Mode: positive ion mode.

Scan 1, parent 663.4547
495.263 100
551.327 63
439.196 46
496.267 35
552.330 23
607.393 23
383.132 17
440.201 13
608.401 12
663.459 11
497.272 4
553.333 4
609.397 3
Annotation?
Ion formula C42H64O4P+; adduct and structure open. A better scan would help confirm this. It comes off at 8.0 min.

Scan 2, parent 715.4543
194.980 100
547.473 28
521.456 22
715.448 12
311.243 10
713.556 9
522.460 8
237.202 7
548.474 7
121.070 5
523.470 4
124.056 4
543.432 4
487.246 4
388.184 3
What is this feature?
Tentative composition C36H69NaO10P+. This ion alone may not settle the call. It comes off at 8.3 min.

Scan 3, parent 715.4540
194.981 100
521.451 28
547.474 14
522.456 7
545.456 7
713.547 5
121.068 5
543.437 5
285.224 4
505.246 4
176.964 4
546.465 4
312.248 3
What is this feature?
Tentative composition C36H69NaO10P+. This ion alone may not settle the call. It comes off at 7.6 min.

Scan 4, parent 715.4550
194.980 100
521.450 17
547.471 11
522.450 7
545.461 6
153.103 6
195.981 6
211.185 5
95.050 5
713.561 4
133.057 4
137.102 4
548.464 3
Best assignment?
Tentative composition C36H69NaO10P+. This ion alone may not settle the call. It comes off at 7.7 min.

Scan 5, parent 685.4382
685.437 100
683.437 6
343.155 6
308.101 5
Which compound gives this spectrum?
Ion formula C42H63NaO4P+; adduct and structure open. This ion alone may not settle the call. It comes off at 7.2 min.

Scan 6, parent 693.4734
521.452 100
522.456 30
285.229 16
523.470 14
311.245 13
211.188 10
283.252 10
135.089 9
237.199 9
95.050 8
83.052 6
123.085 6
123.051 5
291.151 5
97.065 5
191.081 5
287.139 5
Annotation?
Tentative composition C36H70O10P+. It comes off at 8.3 min.

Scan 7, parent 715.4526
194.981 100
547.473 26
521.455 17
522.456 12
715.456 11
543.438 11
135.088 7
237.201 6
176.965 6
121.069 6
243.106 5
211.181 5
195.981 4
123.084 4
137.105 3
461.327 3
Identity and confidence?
Tentative composition C36H69NaO10P+. It comes off at 7.6 min.
Assigned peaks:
m/z 715.456 precursor
m/z 547.473 C35H63O4+
m/z 543.438 C33H60NaO4+

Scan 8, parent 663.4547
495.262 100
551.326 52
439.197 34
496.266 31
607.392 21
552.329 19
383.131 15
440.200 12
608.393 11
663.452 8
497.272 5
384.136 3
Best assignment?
Ion formula C42H64O4P+; adduct and structure open. A better scan would help confirm this. It comes off at 7.9 min.

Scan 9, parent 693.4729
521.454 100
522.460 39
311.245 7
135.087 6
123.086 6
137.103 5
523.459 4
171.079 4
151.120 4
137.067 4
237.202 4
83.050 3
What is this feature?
Tentative composition C36H70O10P+. It comes off at 8.4 min.

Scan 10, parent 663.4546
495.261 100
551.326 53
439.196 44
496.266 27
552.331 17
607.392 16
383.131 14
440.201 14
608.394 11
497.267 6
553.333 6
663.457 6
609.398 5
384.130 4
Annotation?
Ion formula C42H64O4P+; adduct and structure open. A better scan would help confirm this. Some main peaks are unassigned, so the spectrum may be mixed. It comes off at 8.5 min.

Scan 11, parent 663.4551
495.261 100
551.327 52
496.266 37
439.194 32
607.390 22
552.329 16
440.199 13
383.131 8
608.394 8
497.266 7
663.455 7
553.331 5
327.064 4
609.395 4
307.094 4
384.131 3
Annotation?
Ion formula C42H64O4P+; adduct and structure open. A better scan would help confirm this. It comes off at 8.5 min.

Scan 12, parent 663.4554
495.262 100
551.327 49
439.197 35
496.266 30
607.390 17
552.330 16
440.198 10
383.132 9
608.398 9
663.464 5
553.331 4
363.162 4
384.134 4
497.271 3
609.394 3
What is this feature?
Ion formula C42H64O4P+; adduct and structure open. A better scan would help confirm this. It comes off at 7.8 min.

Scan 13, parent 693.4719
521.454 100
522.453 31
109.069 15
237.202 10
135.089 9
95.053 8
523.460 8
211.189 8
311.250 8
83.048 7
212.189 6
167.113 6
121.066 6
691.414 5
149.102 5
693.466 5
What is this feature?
Tentative composition C36H70O10P+. It comes off at 8.2 min.

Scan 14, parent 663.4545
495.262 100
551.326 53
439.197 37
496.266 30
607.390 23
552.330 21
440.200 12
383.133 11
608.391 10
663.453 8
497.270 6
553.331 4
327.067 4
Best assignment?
Tentative composition C42H64O4P+. This ion alone may not settle the call. It comes off at 6.7 min.

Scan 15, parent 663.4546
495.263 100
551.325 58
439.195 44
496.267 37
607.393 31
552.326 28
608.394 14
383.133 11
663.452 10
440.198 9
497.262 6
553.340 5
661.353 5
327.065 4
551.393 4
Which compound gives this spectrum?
Ion formula C42H64O4P+; adduct and structure open. A better scan would help confirm this. It comes off at 7.2 min.

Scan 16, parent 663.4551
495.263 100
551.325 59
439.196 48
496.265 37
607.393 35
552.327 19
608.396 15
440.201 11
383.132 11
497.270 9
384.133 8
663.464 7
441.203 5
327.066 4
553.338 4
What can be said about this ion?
Ion formula C42H64O4P+; adduct and structure open. A better scan would help confirm this. It comes off at 7.3 min.

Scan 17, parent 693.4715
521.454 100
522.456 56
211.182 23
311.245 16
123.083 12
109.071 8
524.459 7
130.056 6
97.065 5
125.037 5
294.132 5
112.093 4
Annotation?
Tentative composition C36H70O10P+. It comes off at 8.2 min.

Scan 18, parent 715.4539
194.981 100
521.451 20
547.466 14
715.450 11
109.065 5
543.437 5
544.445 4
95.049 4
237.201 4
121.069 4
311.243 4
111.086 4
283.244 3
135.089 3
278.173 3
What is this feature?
Tentative composition C36H69NaO10P+. It comes off at 7.7 min.
Assigned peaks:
m/z 715.450 precursor
m/z 543.437 C33H60NaO4+
m/z 109.065 C7H9O+
m/z 95.049 C6H7O+

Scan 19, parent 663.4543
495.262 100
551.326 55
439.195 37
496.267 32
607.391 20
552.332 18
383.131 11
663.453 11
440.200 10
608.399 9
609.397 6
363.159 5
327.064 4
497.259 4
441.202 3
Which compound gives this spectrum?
Ion formula C42H64O4P+; adduct and structure open. A better scan would help confirm this. It comes off at 7.3 min.

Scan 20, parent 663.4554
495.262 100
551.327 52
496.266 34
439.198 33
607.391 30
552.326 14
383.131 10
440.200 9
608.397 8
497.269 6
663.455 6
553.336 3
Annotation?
Ion formula C42H64O4P+; adduct and structure open. A better scan would help confirm this. It comes off at 7.9 min.

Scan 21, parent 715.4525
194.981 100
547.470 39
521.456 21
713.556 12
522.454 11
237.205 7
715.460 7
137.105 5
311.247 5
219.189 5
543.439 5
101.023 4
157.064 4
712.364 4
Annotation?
Tentative composition C36H69NaO10P+. This ion alone may not settle the call. It comes off at 8.3 min.

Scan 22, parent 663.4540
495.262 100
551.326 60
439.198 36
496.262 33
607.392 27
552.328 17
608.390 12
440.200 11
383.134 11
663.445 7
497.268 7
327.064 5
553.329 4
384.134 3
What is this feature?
Ion formula C42H64O4P+; adduct and structure open. A better scan would help confirm this. It comes off at 8.5 min.

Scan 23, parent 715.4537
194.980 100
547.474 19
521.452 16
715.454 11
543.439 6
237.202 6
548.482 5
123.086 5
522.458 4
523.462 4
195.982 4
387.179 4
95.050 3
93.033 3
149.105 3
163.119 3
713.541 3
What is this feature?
Tentative composition C36H69NaO10P+. This ion alone may not settle the call. It comes off at 8.3 min.

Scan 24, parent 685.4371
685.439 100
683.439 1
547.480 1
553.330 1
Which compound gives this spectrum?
Tentative composition C42H63NaO4P+. This ion alone may not settle the call. It comes off at 6.7 min.

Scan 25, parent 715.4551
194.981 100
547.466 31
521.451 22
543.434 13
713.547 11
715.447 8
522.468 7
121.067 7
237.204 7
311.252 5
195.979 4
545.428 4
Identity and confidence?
Tentative composition C36H69NaO10P+. It comes off at 8.2 min.

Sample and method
Species: Pseudo-nitzschia multistriata
MS platform: impact HD
Material: cells (endometabolome)
Project: Pseudo-nitzschia multistriata
